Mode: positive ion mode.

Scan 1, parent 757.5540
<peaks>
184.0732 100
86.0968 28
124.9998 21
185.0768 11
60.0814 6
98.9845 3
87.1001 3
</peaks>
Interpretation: [M+H]+ of PC 34:3, C42H78NO8P. What was isolated is the M+1 isotope of that ion. Estimated probability 0.92. RT 4.1 min.

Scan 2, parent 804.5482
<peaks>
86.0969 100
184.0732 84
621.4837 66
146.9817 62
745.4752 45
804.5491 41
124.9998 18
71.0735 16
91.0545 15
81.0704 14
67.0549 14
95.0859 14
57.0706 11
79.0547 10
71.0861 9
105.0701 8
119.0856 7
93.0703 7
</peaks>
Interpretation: Ion C44H80NNaO8P+, likely [M+Na]+ of C44H80NO8P; structure open. Class: Glycerophospholipids. Estimated probability 0.74. RT 4.4 min.
Peak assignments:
57.0706 C4H9+
67.0549 C5H7+
71.0861 C5H11+
79.0547 C6H7+
81.0704 C6H9+
86.0969 C5H12N+
91.0545 C7H7+
93.0703 C7H9+
95.0859 C7H11+
105.0701 C8H9+
119.0856 C9H11+
146.9817 C2H5NaO4P+
804.5491 C44H80NNaO8P+ (precursor)

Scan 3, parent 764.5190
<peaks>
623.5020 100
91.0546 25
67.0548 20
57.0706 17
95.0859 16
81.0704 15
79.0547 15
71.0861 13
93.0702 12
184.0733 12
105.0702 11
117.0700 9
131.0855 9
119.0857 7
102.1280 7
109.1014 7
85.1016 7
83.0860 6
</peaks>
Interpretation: Composition C43H75NO8P+; not identified further. Class: Glycerophospholipids. Estimated probability 1.00. RT 4.8 min.
Peak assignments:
57.0706 C4H9+
67.0548 C5H7+
71.0861 C5H11+
79.0547 C6H7+
81.0704 C6H9+
83.0860 C6H11+
85.1016 C6H13+
91.0546 C7H7+
93.0702 C7H9+
95.0859 C7H11+
102.1280 C6H16N+
105.0702 C8H9+
109.1014 C8H13+
117.0700 C9H9+
119.0857 C9H11+
131.0855 C10H11+
184.0733 C5H15NO4P+

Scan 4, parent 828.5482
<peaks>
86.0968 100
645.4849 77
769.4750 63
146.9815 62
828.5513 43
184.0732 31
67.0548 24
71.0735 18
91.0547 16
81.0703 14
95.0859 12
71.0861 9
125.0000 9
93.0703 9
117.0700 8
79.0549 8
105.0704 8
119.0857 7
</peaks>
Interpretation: Ion C46H80NNaO8P+, likely [M+Na]+ of C46H80NO8P; structure open. Class: Glycerophospholipids. Estimated probability 0.83. RT 5.1 min.
Peak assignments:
67.0548 C5H7+
71.0861 C5H11+
79.0549 C6H7+
81.0703 C6H9+
86.0968 C5H12N+
91.0547 C7H7+
93.0703 C7H9+
95.0859 C7H11+
105.0704 C8H9+
117.0700 C9H9+
119.0857 C9H11+
146.9815 C2H5NaO4P+
828.5513 C46H80NNaO8P+ (precursor)

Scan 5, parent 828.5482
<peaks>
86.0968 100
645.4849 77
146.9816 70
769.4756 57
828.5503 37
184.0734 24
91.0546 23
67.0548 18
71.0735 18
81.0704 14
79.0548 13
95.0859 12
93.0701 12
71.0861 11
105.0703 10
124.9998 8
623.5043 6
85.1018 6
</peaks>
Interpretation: Ion C46H80NNaO8P+, likely [M+Na]+ of C46H80NO8P; structure open. Class: Glycerophospholipids. Estimated probability 0.83. RT 5.5 min.
Peak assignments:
67.0548 C5H7+
71.0861 C5H11+
79.0548 C6H7+
81.0704 C6H9+
85.1018 C6H13+
86.0968 C5H12N+
91.0546 C7H7+
93.0701 C7H9+
95.0859 C7H11+
105.0703 C8H9+
146.9816 C2H5NaO4P+
769.4756 C43H71NaO8P+ loss of C3H9N
828.5503 C46H80NNaO8P+ (precursor)

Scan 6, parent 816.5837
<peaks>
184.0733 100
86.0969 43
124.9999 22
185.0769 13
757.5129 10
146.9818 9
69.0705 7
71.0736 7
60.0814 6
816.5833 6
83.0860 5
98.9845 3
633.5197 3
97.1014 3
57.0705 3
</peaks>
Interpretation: Tentative composition C46H84NNaO7P+. Class: Glycerophospholipids. Estimated probability 0.57. RT 5.5 min.
Peak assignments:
60.0814 C3H10N+
69.0705 C5H9+
83.0860 C6H11+
86.0969 C5H12N+
146.9818 C2H5NaO4P+
757.5129 C43H75NaO7P+ loss of C3H9N
816.5833 C46H84NNaO7P+ (precursor)

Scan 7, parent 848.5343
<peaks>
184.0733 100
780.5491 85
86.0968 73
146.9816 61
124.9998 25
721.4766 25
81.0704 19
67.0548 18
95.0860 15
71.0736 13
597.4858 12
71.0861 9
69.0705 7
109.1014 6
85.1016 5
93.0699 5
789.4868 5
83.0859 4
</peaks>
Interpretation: By mass alone: 109.1014 C8H13+, 95.0860 C7H11+, 86.0968 C5H12N+, 85.1016 C6H13+, 81.0704 C6H9+, 71.0861 C5H11+, 69.0705 C5H9+, 67.0548 C5H7+. RT 5.5 min.

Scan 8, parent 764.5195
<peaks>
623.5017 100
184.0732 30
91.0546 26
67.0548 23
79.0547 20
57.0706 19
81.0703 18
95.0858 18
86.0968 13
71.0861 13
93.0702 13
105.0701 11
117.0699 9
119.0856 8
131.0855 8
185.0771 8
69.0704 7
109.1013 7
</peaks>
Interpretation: Composition C43H75NO8P+; not identified further. Class: Glycerophospholipids. Estimated probability 1.00. RT 5.6 min.
Peak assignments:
57.0706 C4H9+
67.0548 C5H7+
69.0704 C5H9+
71.0861 C5H11+
79.0547 C6H7+
81.0703 C6H9+
86.0968 C5H12N+
91.0546 C7H7+
93.0702 C7H9+
95.0858 C7H11+
105.0701 C8H9+
109.1013 C8H13+
117.0699 C9H9+
119.0856 C9H11+
131.0855 C10H11+
184.0732 C5H15NO4P+

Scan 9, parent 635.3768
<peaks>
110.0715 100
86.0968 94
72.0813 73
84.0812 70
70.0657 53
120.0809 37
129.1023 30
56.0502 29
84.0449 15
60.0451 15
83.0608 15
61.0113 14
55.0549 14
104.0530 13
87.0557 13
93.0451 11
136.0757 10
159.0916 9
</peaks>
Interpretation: By mass alone: 159.0916 C10H11N2+, 120.0809 C8H10N+, 110.0715 C5H8N3+, 93.0451 C5H5N2+, 87.0557 C3H7N2O+, 86.0968 C5H12N+, 84.0812 C5H10N+, 84.0449 C4H6NO+, 83.0608 C4H7N2+, 72.0813 C4H10N+, 70.0657 C4H8N+, 60.0451 C2H6NO+, 56.0502 C3H6N+, 55.0549 C4H7+. Possible markers: 120.0809 (phenylalanine immonium), 110.0715 (histidine immonium), 84.0812 (lysine or pipecolate immonium). RT 5.8 min.

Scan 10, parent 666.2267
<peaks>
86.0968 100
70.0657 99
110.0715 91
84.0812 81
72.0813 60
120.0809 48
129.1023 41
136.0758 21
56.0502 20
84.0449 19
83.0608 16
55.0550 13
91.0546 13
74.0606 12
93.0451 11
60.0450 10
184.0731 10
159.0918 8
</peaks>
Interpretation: By mass alone: 159.0918 C10H11N2+, 120.0809 C8H10N+, 110.0715 C5H8N3+, 93.0451 C5H5N2+, 91.0546 C7H7+, 86.0968 C5H12N+, 84.0812 C5H10N+, 84.0449 C4H6NO+, 83.0608 C4H7N2+, 74.0606 C3H8NO+, 72.0813 C4H10N+, 70.0657 C4H8N+, 60.0450 C2H6NO+, 56.0502 C3H6N+, 55.0550 C4H7+. Possible markers: 120.0809 (phenylalanine immonium), 110.0715 (histidine immonium), 84.0812 (lysine or pipecolate immonium). RT 5.8 min.

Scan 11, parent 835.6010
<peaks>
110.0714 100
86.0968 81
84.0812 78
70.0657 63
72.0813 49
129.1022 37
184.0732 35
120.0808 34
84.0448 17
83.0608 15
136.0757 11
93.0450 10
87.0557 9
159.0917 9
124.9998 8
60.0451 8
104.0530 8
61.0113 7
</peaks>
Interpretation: Tentative composition C48H85NO8P+. What was isolated is the M+1 isotope of that ion. Estimated probability 0.60. RT 5.8 min.

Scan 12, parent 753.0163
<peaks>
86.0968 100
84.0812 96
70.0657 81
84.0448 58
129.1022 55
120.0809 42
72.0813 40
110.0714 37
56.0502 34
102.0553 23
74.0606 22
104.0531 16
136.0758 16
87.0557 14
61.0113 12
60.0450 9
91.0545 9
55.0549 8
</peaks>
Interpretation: By mass alone: 120.0809 C8H10N+, 110.0714 C5H8N3+, 102.0553 C4H8NO2+, 91.0545 C7H7+, 87.0557 C3H7N2O+, 86.0968 C5H12N+, 84.0812 C5H10N+, 84.0448 C4H6NO+, 74.0606 C3H8NO+, 72.0813 C4H10N+, 70.0657 C4H8N+, 60.0450 C2H6NO+, 56.0502 C3H6N+, 55.0549 C4H7+. Possible markers: 120.0809 (phenylalanine immonium), 110.0714 (histidine immonium), 86.0968 (leucine or isoleucine immonium). RT 5.9 min.

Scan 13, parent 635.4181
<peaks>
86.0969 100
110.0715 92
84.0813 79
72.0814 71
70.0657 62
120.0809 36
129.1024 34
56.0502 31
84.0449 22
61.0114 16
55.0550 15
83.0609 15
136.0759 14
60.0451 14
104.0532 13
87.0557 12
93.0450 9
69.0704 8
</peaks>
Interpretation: By mass alone: 120.0809 C8H10N+, 110.0715 C5H8N3+, 93.0450 C5H5N2+, 87.0557 C3H7N2O+, 86.0969 C5H12N+, 84.0813 C5H10N+, 84.0449 C4H6NO+, 83.0609 C4H7N2+, 72.0814 C4H10N+, 70.0657 C4H8N+, 69.0704 C5H9+, 60.0451 C2H6NO+, 56.0502 C3H6N+, 55.0550 C4H7+. Possible markers: 120.0809 (phenylalanine immonium), 110.0715 (histidine immonium), 84.0813 (lysine or pipecolate immonium). RT 5.9 min.

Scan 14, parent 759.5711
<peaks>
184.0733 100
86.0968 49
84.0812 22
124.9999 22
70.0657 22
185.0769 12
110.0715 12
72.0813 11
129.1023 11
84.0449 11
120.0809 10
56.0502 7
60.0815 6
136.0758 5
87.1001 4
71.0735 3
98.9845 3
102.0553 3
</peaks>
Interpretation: By mass alone: 120.0809 C8H10N+, 110.0715 C5H8N3+, 86.0968 C5H12N+, 84.0812 C5H10N+, 84.0449 C4H6NO+, 72.0813 C4H10N+, 70.0657 C4H8N+, 60.0815 C3H10N+, 56.0502 C3H6N+. Possible markers: 84.0812 (lysine or pipecolate immonium), 70.0657 (proline immonium). RT 5.9 min.

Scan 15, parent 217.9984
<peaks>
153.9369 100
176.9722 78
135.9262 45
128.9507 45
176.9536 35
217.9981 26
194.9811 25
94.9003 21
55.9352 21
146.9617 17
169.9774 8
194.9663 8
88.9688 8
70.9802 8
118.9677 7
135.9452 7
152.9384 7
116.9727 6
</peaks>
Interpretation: Reads as inorganic or metal-containing ion. Estimated probability 0.80. RT 5.9 min.

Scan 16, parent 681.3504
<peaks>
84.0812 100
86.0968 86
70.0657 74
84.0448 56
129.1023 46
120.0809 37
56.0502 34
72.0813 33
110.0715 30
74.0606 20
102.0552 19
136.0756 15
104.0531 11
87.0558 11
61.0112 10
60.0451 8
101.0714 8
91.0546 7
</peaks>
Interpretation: By mass alone: 120.0809 C8H10N+, 110.0715 C5H8N3+, 102.0552 C4H8NO2+, 101.0714 C4H9N2O+, 91.0546 C7H7+, 87.0558 C3H7N2O+, 86.0968 C5H12N+, 84.0812 C5H10N+, 84.0448 C4H6NO+, 74.0606 C3H8NO+, 72.0813 C4H10N+, 70.0657 C4H8N+, 60.0451 C2H6NO+, 56.0502 C3H6N+. Possible markers: 120.0809 (phenylalanine immonium), 110.0715 (histidine immonium), 86.0968 (leucine or isoleucine immonium). RT 6.0 min.

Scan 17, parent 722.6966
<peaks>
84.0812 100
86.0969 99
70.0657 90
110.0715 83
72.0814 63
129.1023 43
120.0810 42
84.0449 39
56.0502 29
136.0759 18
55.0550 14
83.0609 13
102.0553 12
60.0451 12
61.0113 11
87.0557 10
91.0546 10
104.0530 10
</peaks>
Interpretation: Formula candidates: C46H92NO4+ 0.25. By mass alone: 120.0810 C8H10N+, 110.0715 C5H8N3+, 102.0553 C4H8NO2+, 91.0546 C7H7+, 87.0557 C3H7N2O+, 86.0969 C5H12N+, 84.0812 C5H10N+, 84.0449 C4H6NO+, 83.0609 C4H7N2+, 72.0814 C4H10N+, 70.0657 C4H8N+, 60.0451 C2H6NO+, 56.0502 C3H6N+, 55.0550 C4H7+. Possible markers: 120.0810 (phenylalanine immonium), 110.0715 (histidine immonium), 86.0969 (leucine or isoleucine immonium). RT 6.0 min.

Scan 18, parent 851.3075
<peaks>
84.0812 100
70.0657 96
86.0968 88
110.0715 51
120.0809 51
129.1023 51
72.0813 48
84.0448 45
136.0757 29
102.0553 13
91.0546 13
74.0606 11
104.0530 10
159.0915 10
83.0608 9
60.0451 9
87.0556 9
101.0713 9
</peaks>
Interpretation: By mass alone: 159.0915 C10H11N2+, 120.0809 C8H10N+, 110.0715 C5H8N3+, 102.0553 C4H8NO2+, 101.0713 C4H9N2O+, 91.0546 C7H7+, 87.0556 C3H7N2O+, 86.0968 C5H12N+, 84.0812 C5H10N+, 84.0448 C4H6NO+, 83.0608 C4H7N2+, 74.0606 C3H8NO+, 72.0813 C4H10N+, 70.0657 C4H8N+, 60.0451 C2H6NO+. Possible markers: 120.0809 (phenylalanine immonium), 110.0715 (histidine immonium), 86.0968 (leucine or isoleucine immonium). RT 6.0 min.

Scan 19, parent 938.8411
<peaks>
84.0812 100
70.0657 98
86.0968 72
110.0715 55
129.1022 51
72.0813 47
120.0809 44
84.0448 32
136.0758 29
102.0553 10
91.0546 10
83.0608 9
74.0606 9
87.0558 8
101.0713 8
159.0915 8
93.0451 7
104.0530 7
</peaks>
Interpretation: By mass alone: 159.0915 C10H11N2+, 120.0809 C8H10N+, 110.0715 C5H8N3+, 102.0553 C4H8NO2+, 101.0713 C4H9N2O+, 93.0451 C5H5N2+, 91.0546 C7H7+, 87.0558 C3H7N2O+, 86.0968 C5H12N+, 84.0812 C5H10N+, 84.0448 C4H6NO+, 83.0608 C4H7N2+, 74.0606 C3H8NO+, 72.0813 C4H10N+, 70.0657 C4H8N+. Possible markers: 120.0809 (phenylalanine immonium), 110.0715 (histidine immonium), 86.0968 (leucine or isoleucine immonium). RT 6.0 min.

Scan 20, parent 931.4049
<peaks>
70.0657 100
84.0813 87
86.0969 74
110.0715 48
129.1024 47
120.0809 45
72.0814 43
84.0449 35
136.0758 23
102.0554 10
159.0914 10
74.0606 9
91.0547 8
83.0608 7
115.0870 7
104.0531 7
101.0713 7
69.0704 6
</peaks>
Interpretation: By mass alone: 159.0914 C10H11N2+, 120.0809 C8H10N+, 115.0870 C5H11N2O+, 110.0715 C5H8N3+, 102.0554 C4H8NO2+, 101.0713 C4H9N2O+, 91.0547 C7H7+, 86.0969 C5H12N+, 84.0813 C5H10N+, 84.0449 C4H6NO+, 83.0608 C4H7N2+, 74.0606 C3H8NO+, 72.0814 C4H10N+, 70.0657 C4H8N+, 69.0704 C5H9+. Possible markers: 120.0809 (phenylalanine immonium), 110.0715 (histidine immonium), 86.0969 (leucine or isoleucine immonium). RT 6.0 min.

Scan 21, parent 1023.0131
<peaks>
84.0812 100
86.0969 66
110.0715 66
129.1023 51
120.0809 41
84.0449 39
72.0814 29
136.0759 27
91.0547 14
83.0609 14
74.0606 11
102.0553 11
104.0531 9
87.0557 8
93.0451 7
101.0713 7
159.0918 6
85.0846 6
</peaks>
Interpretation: By mass alone: 159.0918 C10H11N2+, 120.0809 C8H10N+, 110.0715 C5H8N3+, 102.0553 C4H8NO2+, 101.0713 C4H9N2O+, 93.0451 C5H5N2+, 91.0547 C7H7+, 87.0557 C3H7N2O+, 86.0969 C5H12N+, 84.0812 C5H10N+, 84.0449 C4H6NO+, 83.0609 C4H7N2+, 74.0606 C3H8NO+, 72.0814 C4H10N+. Possible markers: 120.0809 (phenylalanine immonium), 110.0715 (histidine immonium), 86.0969 (leucine or isoleucine immonium). RT 6.0 min.

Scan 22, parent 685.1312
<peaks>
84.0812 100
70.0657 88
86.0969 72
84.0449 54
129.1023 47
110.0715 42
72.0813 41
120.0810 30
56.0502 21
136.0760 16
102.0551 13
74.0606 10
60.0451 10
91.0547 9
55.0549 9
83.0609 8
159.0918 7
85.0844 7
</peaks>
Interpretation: By mass alone: 159.0918 C10H11N2+, 120.0810 C8H10N+, 110.0715 C5H8N3+, 102.0551 C4H8NO2+, 91.0547 C7H7+, 86.0969 C5H12N+, 84.0812 C5H10N+, 84.0449 C4H6NO+, 83.0609 C4H7N2+, 74.0606 C3H8NO+, 72.0813 C4H10N+, 70.0657 C4H8N+, 60.0451 C2H6NO+, 56.0502 C3H6N+, 55.0549 C4H7+. Possible markers: 120.0810 (phenylalanine immonium), 110.0715 (histidine immonium), 86.0969 (leucine or isoleucine immonium). RT 6.1 min.

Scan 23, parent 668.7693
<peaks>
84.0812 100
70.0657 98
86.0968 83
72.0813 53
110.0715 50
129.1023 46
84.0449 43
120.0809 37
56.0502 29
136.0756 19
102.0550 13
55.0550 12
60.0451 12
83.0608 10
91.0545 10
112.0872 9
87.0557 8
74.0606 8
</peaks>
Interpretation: By mass alone: 120.0809 C8H10N+, 112.0872 C5H10N3+, 110.0715 C5H8N3+, 102.0550 C4H8NO2+, 91.0545 C7H7+, 87.0557 C3H7N2O+, 86.0968 C5H12N+, 84.0812 C5H10N+, 84.0449 C4H6NO+, 83.0608 C4H7N2+, 74.0606 C3H8NO+, 72.0813 C4H10N+, 70.0657 C4H8N+, 60.0451 C2H6NO+, 56.0502 C3H6N+, 55.0550 C4H7+. Possible markers: 120.0809 (phenylalanine immonium), 110.0715 (histidine immonium), 86.0968 (leucine or isoleucine immonium). RT 6.1 min.

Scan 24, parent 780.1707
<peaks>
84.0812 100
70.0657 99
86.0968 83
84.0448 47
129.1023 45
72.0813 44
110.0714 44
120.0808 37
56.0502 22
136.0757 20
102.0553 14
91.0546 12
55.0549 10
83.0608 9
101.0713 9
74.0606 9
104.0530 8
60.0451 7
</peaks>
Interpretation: By mass alone: 120.0808 C8H10N+, 110.0714 C5H8N3+, 102.0553 C4H8NO2+, 101.0713 C4H9N2O+, 91.0546 C7H7+, 86.0968 C5H12N+, 84.0812 C5H10N+, 84.0448 C4H6NO+, 83.0608 C4H7N2+, 74.0606 C3H8NO+, 72.0813 C4H10N+, 70.0657 C4H8N+, 60.0451 C2H6NO+, 56.0502 C3H6N+, 55.0549 C4H7+. Possible markers: 120.0808 (phenylalanine immonium), 110.0714 (histidine immonium), 86.0968 (leucine or isoleucine immonium). RT 6.1 min.

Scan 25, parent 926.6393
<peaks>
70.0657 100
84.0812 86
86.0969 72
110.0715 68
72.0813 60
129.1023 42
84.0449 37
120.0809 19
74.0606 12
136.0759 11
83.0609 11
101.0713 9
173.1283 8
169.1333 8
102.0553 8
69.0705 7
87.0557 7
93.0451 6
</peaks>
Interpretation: By mass alone: 120.0809 C8H10N+, 110.0715 C5H8N3+, 102.0553 C4H8NO2+, 101.0713 C4H9N2O+, 93.0451 C5H5N2+, 87.0557 C3H7N2O+, 86.0969 C5H12N+, 84.0812 C5H10N+, 84.0449 C4H6NO+, 83.0609 C4H7N2+, 74.0606 C3H8NO+, 72.0813 C4H10N+, 70.0657 C4H8N+, 69.0705 C5H9+. Possible markers: 120.0809 (phenylalanine immonium), 110.0715 (histidine immonium), 86.0969 (leucine or isoleucine immonium). RT 6.1 min.

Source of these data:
Source: Golden Syrian hamster
Acquired on: Q Exactive Plus
Treatment: no antibiotics
Material: liver
Method: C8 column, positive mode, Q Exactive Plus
Health: infected with Leishmania donovani
Project: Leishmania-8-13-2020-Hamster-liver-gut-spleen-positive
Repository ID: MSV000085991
